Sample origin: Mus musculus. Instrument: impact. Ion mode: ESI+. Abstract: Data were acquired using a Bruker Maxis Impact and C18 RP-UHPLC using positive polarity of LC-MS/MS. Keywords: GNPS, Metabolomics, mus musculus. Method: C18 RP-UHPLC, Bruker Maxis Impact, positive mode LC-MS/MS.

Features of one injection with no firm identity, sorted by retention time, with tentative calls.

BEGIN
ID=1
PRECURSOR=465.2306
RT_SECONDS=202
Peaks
86.0954  21% = C5H12N+
110.0691  7% = C5H8N3+
120.0787  100%
121.0817  13%
127.0832  5%
132.0997  8% = C6H14NO2+
136.0724  18%
141.0616  17%
159.0735  21% = C6H11N2O3+
166.0856  5% = C9H12NO2+
187.0694  14% = C7H11N2O4+
201.1237  8%
215.1365  6% = C10H19N2O3+
235.1060  19% = C12H15N2O3+
244.1631  5% = C11H22N3O3+
263.1393  10% = C19H19O+
264.1369  5%
279.1682  14% = C15H23N2O3+ (C7H10N2O4 lost)
END
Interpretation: Likely formula C22H32N4O7 ([M+H]+, ion C22H33N4O7+). Estimated probability 0.89.

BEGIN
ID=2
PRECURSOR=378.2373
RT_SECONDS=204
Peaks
70.0661  11%
72.0799  8% = C4H10N+
84.0804  4% = C5H10N+
86.0954  31% = C5H12N+
120.0786  100%
121.0819  9%
132.0994  7% = C6H14NO2+
166.0865  7%
176.1038  25% = C11H14NO+
185.1626  13% = C10H21N2O+ (C10H11NO3 lost)
187.1414  5% = C9H19N2O2+ (C11H13NO2 lost)
217.1342  10%
219.1487  5% = C13H19N2O+ (C7H13NO3 lost)
221.1282  7% = C17H17+ (C3H15N3O4 lost)
229.1518  26% = C11H21N2O3+ (C9H11NO lost)
230.1560  4%
233.1489  11% = C10H21N2O4+ (C10H11N lost)
279.1673  9% = C15H23N2O3+ (C5H9NO lost)
END
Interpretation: [M+H]+ of C20H31N3O4; a weak lead is Ile-Phe-Val, CCC(C)C(N)C(=O)NC(Cc1ccccc1)C(=O)NC(C(=O)O)C(C)C or something close to it. Estimated probability 0.51.

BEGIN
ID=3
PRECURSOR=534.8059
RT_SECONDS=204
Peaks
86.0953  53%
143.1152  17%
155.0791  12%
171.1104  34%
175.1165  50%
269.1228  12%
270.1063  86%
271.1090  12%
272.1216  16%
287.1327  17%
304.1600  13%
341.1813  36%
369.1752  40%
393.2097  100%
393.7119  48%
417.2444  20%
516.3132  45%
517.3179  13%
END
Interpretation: By mass alone: 86.0953 C5H12N+. Possible markers: 86.0953 (leucine or isoleucine immonium).

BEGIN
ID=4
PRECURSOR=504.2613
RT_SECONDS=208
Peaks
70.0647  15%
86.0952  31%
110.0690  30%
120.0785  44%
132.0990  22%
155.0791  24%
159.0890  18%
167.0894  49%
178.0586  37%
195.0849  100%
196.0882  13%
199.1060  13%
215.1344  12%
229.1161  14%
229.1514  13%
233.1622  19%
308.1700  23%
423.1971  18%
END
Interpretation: By mass alone: 86.0952 C5H12N+, 70.0647 C4H8N+. Possible markers: 86.0952 (leucine or isoleucine immonium).

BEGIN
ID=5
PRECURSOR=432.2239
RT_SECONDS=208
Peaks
103.0524  6% = C8H7+
120.0786  100%
121.0815  9%
130.0635  10% = C9H8N+
130.0827  8%
132.0786  9% = C9H10N+
147.1119  10% = C6H15N2O2+
159.0894  69% = C10H11N2+
160.0937  9%
170.0576  11% = C11H8NO+
228.0967  5%
235.1078  6%
260.1389  5% = C19H18N+ (C2H12N4O5 lost)
263.0992  8% = C13H15N2O4+ (C8H15N3O lost)
263.1349  8% = C14H19N2O3+ (C7H11N3O2 lost)
288.1692  8%
316.1661  5%
333.1927  11%
END
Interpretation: [M+H]+ of C21H29N5O5; a weak lead is CC(C)CC(NC(=O)C(N)Cc1c[nH]c2ccccc12)C(=O)NC(CC(N)=O)C(=O)O or something close to it. A better scan would help confirm this. Estimated probability 0.51.

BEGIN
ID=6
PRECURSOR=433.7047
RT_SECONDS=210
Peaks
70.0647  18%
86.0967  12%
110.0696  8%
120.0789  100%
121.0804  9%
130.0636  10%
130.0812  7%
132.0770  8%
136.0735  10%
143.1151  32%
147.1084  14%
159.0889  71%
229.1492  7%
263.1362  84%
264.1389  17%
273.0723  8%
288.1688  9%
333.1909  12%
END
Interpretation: By mass alone: 130.0636 C9H8N+, 86.0967 C5H12N+, 70.0647 C4H8N+. Possible markers: 70.0647 (proline immonium).

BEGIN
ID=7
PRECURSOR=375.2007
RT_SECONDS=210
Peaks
70.0643  17% = C4H8N+
86.0959  13% = C5H12N+
120.0775  38%
121.0820  10%
130.0625  17% = C9H8N+
132.0780  93% = C9H10N+
133.0811  11%
144.0765  9%
159.0904  55% = C10H11N2+
169.0733  11% = C11H9N2+
170.0569  20%
171.0891  16% = C11H11N2+
183.1477  10% = C10H19N2O+ (C9H8N2O3 lost)
187.0838  62% = C11H11N2O+ (C8H16N2O3 lost)
216.1114  44% = C12H14N3O+ (C7H13NO3 lost)
217.1239  9%
229.1508  100% = C11H21N2O3+ (C8H6N2O lost)
230.1548  13%
END
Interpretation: [M+H]+ of C19H26N4O4; a weak lead is CCC(C)C(NC(=O)C(Cc1c[nH]c2ccccc12)NC(=O)CN)C(=O)O or something close to it. Estimated probability 0.51.
Candidates for C19H26N4O4 [M+H]+, with the chance of each: CCC(C)C(NC(=O)C(Cc1c[nH]c2ccccc12)NC(=O)CN)C(=O)O 0.14; CC(C)CC(NC(=O)C(Cc1c[nH]c2ccccc12)NC(=O)CN)C(=O)O 0.14; not listed 0.72

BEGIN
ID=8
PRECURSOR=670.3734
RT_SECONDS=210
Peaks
155.0791  14% = C7H11N2O2+
185.1615  12%
199.1048  17% = C9H15N2O3+
199.1402  9%
213.1582  27% = C11H21N2O2+
227.1000  27%
243.1309  14%
254.1476  18% = C12H20N3O3+
270.1052  16%
314.2069  8%
358.1957  100%
359.1968  18%
371.2276  44%
372.2300  9%
387.1853  16%
441.2310  22% = C20H33N4O7+
459.2438  21%
500.2705  13%
END
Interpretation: Best ion formula, uncertain: C30H52N7O10+. Estimated probability 0.53.

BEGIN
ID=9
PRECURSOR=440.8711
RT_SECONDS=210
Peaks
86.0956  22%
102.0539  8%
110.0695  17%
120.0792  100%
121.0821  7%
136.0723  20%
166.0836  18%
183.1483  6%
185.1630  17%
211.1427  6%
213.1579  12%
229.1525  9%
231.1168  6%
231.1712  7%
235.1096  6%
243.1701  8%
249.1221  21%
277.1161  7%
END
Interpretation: By mass alone: 102.0539 C4H8NO2+, 86.0956 C5H12N+. Possible markers: 86.0956 (leucine or isoleucine immonium).

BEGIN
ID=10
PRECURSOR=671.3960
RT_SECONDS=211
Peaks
155.0799  19% = C7H11N2O2+
185.1619  17% = C10H21N2O+
199.1035  33%
213.1564  27% = C11H21N2O2+
215.1384  13% = C10H19N2O3+
227.0989  47%
229.1501  22%
243.1328  23%
270.1081  24%
273.0739  12%
287.1466  15%
358.1954  100%
359.1985  23%
369.1728  14%
371.2263  25%
372.2285  12%
459.2447  28%
500.2670  18% = C22H38N5O8+ (C9H17NO2 lost)
END
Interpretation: Likely formula C31H54N6O10 ([M+H]+, ion C31H55N6O10+). A better scan would help confirm this. Estimated probability 0.87.

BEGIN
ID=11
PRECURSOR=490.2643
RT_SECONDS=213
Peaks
86.0954  62% = C5H12N+
99.0533  41% = C4H7N2O+
120.0777  54%
130.0620  54%
132.0783  59% = C9H10N+
132.0990  41%
159.0895  58% = C10H11N2+
187.0838  100% = C11H11N2O+
187.1419  26% = C9H19N2O2+
201.1201  43% = C9H17N2O3+
215.1361  74% = C10H19N2O3+
229.1155  22% = C10H17N2O4+
229.1525  64% = C11H21N2O3+
230.1250  93% = C13H16N3O+
233.1469  37% = C10H21N2O4+
243.1314  62% = C11H19N2O4+
258.1207  46% = C14H16N3O2+
263.1383  26%
END
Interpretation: Likely formula C24H35N5O6 ([M+H]+, ion C24H36N5O6+). A better scan would help confirm this. Estimated probability 0.84.

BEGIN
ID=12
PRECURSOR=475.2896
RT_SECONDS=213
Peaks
70.0658  18% = C4H8N+
86.0954  65% = C5H12N+
120.0794  49%
136.0739  15% = C8H10NO+
155.0783  31%
159.0905  21% = C10H11N2+
183.1458  24% = C10H19N2O+
199.1783  67% = C11H23N2O+
201.1210  14% = C9H17N2O3+
215.1367  100% = C10H19N2O3+
227.1727  29% = C12H23N2O2+
229.1512  23% = C11H21N2O3+
233.1603  14%
263.1366  44% = C14H19N2O3+
284.1230  64%
331.2306  16% = C15H31N4O4+ (C10H8O lost)
369.2116  15%
397.2077  27% = C23H29N2O4+ (C2H10N2O lost)
END
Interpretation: Likely formula C25H38N4O5 ([M+H]+, ion C25H39N4O5+). A better scan would help confirm this. Estimated probability 0.89.

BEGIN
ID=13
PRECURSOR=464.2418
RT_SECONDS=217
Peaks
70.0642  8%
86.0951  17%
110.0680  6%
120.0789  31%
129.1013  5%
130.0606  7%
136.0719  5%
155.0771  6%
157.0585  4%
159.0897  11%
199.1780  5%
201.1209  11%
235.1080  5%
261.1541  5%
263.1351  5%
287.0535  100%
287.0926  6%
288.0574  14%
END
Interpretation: By mass alone: 86.0951 C5H12N+, 70.0642 C4H8N+. Possible markers: 86.0951 (leucine or isoleucine immonium).

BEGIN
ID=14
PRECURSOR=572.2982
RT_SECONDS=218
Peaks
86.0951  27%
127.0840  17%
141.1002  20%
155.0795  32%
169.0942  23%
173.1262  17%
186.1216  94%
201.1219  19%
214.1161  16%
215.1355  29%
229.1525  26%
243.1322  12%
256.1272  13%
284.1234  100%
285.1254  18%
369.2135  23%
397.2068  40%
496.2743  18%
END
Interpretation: Losses from the precursor: C8H13NO5 to 369.2135. By mass alone: 86.0951 C5H12N+. Possible markers: 86.0951 (leucine or isoleucine immonium).

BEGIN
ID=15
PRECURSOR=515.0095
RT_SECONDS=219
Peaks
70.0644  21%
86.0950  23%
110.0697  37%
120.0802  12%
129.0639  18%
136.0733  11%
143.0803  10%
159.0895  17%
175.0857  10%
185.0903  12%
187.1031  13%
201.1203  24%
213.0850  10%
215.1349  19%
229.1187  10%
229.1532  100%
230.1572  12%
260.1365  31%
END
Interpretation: By mass alone: 86.0950 C5H12N+, 70.0644 C4H8N+. Possible markers: 86.0950 (leucine or isoleucine immonium), 70.0644 (proline immonium).

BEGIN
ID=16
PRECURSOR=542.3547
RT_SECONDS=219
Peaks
70.0644  5% = C4H8N+
86.0950  11% = C5H12N+
120.0795  10%
136.0717  6%
143.1153  4% = C7H15N2O+
159.0899  7% = C10H11N2+
187.1423  18% = C9H19N2O2+
197.1263  21% = C10H17N2O2+
215.1366  100% = C10H19N2O3+
216.1401  12%
229.1518  19% = C11H21N2O3+
310.2108  6% = C16H28N3O3+
320.1587  7%
328.2208  9% = C16H30N3O4+
END
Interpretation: Likely formula C26H47N5O7 ([M+H]+, ion C26H48N5O7+). Estimated probability 0.87.

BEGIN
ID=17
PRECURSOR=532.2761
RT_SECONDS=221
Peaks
86.0955  6% = C5H12N+
127.0846  5% = C6H11N2O+
130.0630  10% = C9H8N+
132.0792  14% = C9H10N+
143.0423  6%
144.0795  9% = C10H10N+
155.0801  10% = C7H11N2O2+
159.0893  100% = C10H11N2+
160.0927  9%
170.0569  8%
187.0891  8%
215.1002  7% = C9H15N2O4+
229.1522  20% = C11H21N2O3+
274.1156  21% = C14H16N3O3+
301.1532  29% = C17H21N2O3+
302.1124  9% = C15H16N3O4+
302.1540  6%
318.1800  11%
END
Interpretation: Likely formula C26H37N5O7 ([M+H]+, ion C26H38N5O7+). Estimated probability 0.89.
Candidates for C26H37N5O7 [M+H]+, with the chance of each: CCC(C)C(NC(=O)C(Cc1c[nH]c2ccccc12)NC(=O)C(CC(=O)O)NC(=O)C(N)C(C)C)C(=O)O (in silico) 0.08; CC(C)CC(NC(=O)C(Cc1c[nH]c2ccccc12)NC(=O)C(CC(=O)O)NC(=O)C(N)C(C)C)C(=O)O (in silico) 0.04; not listed 0.88

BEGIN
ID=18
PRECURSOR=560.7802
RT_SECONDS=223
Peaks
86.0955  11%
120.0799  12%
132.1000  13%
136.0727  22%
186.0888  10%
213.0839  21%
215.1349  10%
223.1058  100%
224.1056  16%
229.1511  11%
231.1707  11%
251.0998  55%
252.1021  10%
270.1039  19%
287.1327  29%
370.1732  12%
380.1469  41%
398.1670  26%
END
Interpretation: By mass alone: 86.0955 C5H12N+.

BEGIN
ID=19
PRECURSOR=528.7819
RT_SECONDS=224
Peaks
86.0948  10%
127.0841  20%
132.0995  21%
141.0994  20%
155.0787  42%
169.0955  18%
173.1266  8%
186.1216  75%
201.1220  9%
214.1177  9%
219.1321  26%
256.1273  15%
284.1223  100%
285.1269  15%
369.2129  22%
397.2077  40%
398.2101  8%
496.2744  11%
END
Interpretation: By mass alone: 86.0948 C5H12N+.

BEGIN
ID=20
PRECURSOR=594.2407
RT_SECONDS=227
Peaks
126.0182  18% = C5H4NO3+
199.1458  6% = C15H19+
208.0615  26% = C7H14NO4S+
227.1403  18% = C16H19O+
229.1150  8%
229.1523  8%
253.1556  9% = C18H21O+
317.2244  13%
335.2359  87%
336.2387  21%
352.1555  8%
353.2466  24%
354.2494  9%
460.2504  66%
461.2538  24%
478.2618  100%
479.2659  28%
480.2629  9%
END
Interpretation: Likely formula C26H43NO10S2 ([M+H]+, ion C26H44NO10S2+). Estimated probability 0.83.

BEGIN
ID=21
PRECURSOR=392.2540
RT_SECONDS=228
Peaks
70.0635  7% = C4H8N+
84.0420  6% = C4H6NO+
86.0951  13% = C5H12N+
103.0526  8% = C8H7+
110.0713  5%
120.0791  100%
121.0824  11%
143.1147  12%
157.0966  8% = C7H13N2O2+
159.0887  5% = C10H11N2+
167.0772  7%
171.1112  8% = C8H15N2O2+
185.0864  5%
201.1238  5%
233.1646  20%
234.1688  5%
280.1637  5% = C14H22N3O3+ (C7H12O lost)
314.1453  9%
END
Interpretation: Likely formula C21H33N3O4 ([M+H]+, ion C21H34N3O4+). Estimated probability 0.90.
Candidates for C21H33N3O4 [M+H]+, with the chance of each: Phe-Ile-Ile, CCC(C)C(NC(=O)C(NC(=O)C(N)Cc1ccccc1)C(C)CC)C(=O)O 0.08; Phe-Leu-Ile, CCC(C)C(NC(=O)C(CC(C)C)NC(=O)C(N)Cc1ccccc1)C(=O)O 0.05; Ile-Phe-Ile, CCC(C)C(N)C(=O)NC(Cc1ccccc1)C(=O)NC(C(=O)O)C(C)CC 0.04; not listed 0.83

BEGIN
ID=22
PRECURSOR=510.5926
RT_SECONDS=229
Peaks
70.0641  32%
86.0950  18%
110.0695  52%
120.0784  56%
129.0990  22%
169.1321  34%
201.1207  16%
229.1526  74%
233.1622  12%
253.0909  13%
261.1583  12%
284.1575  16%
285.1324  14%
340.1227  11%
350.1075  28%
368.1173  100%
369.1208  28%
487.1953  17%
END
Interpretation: By mass alone: 86.0950 C5H12N+, 70.0641 C4H8N+. Possible markers: 86.0950 (leucine or isoleucine immonium), 70.0641 (proline immonium).

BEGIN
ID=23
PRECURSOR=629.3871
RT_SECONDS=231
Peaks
70.0646  5% = C4H8N+
86.0955  11% = C5H12N+
120.0782  6%
157.0945  9% = C7H13N2O2+
173.1264  39% = C8H17N2O2+
174.1302  4%
185.0897  12% = C8H13N2O3+
201.1216  52% = C9H17N2O3+
202.1262  10%
229.1521  100% = C11H21N2O3+
230.1545  16%
263.1378  11%
314.2070  18% = C20H28NO2+
316.1844  21%
383.2293  4%
401.2381  11% = C18H33N4O6+
402.2418  5%
END
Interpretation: Likely formula C29H52N6O9 ([M+H]+, ion C29H53N6O9+). Estimated probability 0.73.

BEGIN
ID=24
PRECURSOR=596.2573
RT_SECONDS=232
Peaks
126.0198  14% = C2H8NO3S+
199.1461  6% = C15H19+
208.0622  11% = C7H14NO4S+
209.1307  6% = C16H17+
213.1624  5% = C16H21+
227.1416  12% = C16H19O+
227.1778  5% = C17H23+
229.1537  7%
319.2405  15%
337.2518  45%
338.2548  13%
462.2676  100%
463.2711  31%
464.2701  7%
480.2778  7%
END
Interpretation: [M+H]+ of C26H45NO10S2; a weak lead is 3-Sulfocholyltaurine, CC(CCC(=O)NCCS(=O)(=O)O)C1CCC2C3C(O)CC4CC(OS(=O)(=O)O)CCC4(C)C3CC(O)C12C or something close to it. Likely class: Steroids and steroid derivatives. Estimated probability 0.53.
Candidates for C26H45NO10S2 [M+H]+, with the chance of each: 3-Sulfocholyltaurine, CC(CCC(=O)NCCS(=O)(=O)O)C1CCC2C3C(O)CC4CC(OS(=O)(=O)O)CCC4(C)C3CC(O)C12C 0.40; CC(CCC(=O)NCCS(=O)(=O)O)C1CCC2C3C(OS(=O)(=O)O)CC4CC(O)CCC4(C)C3CC(O)C12C 0.13; CC(CCC(=O)NCCS(=O)(=O)O)C1CCC2C3C(OS(=O)(=O)O)C(O)C4CC(O)CCC4(C)C3CCC12C 0.06; not listed 0.41

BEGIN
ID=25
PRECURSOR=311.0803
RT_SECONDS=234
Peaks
92.0488  7% = C6H6N+
108.0426  41% = C6H6NO+
141.0505  4%
154.0589  13% = C6H8N3O2+ (C6H7NO2S lost)
155.0659  8%
156.0093  39% = C6H6NO2S+ (C6H9N3O2 lost)
156.0749  100% = C6H10N3O2+ (C6H5NO2S lost)
157.0769  5%
173.0566  9%
218.0214  8% = C6H8N3O4S+ (C6H7N lost)
230.0771  5%
245.1016  9% = C12H13N4O2+ (H2O2S lost)
311.0794  15% = C12H15N4O4S+ precursor
END
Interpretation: Likely Sulfadimethoxine, COc1cc(NS(=O)(=O)c2ccc(N)cc2)nc(OC)n1 (C12H14N4O4S, [M+H]+). Likely class: Benzene and substituted derivatives. Estimated probability 0.79.
Candidates for C12H14N4O4S [M+H]+, with the chance of each: Sulfadimethoxine, COc1cc(NS(=O)(=O)c2ccc(N)cc2)nc(OC)n1 0.79; sulphamoprine, COc1cc(OC)nc(NS(=O)(=O)c2ccc(N)cc2)n1 0.09; Sulfadoxine, COc1ncnc(NS(=O)(=O)c2ccc(N)cc2)c1OC 0.05; not listed 0.07
